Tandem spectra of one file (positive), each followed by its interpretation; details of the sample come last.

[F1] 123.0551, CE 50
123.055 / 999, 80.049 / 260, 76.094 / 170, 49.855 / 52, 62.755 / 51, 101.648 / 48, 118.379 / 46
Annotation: Ion formula C6H7N2O+; adduct and structure open. This scan alone may not settle the call. Retention 11.4 min.

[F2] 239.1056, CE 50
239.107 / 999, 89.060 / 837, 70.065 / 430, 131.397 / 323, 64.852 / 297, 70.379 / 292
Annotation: Likely formula C8H18N2O4S ([M+H]+, ion C8H19N2O4S+). Confidence 0.75. The spectrum may be mixed. Retention 11.4 min.
Peak assignments: 239.107: C8H19N2O4S+ (precursor); 89.060: C4H9O2+; 70.065: C4H8N+

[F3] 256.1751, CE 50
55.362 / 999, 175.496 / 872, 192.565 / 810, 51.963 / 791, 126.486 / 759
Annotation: Ion formula C10H26NO6+; adduct and structure open. This ion alone may not settle the call. Some main peaks are unassigned, so the spectrum may be mixed. Retention 11.4 min.

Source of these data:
Mass spectrometer: Thermo Orbitrap Exploris 240
This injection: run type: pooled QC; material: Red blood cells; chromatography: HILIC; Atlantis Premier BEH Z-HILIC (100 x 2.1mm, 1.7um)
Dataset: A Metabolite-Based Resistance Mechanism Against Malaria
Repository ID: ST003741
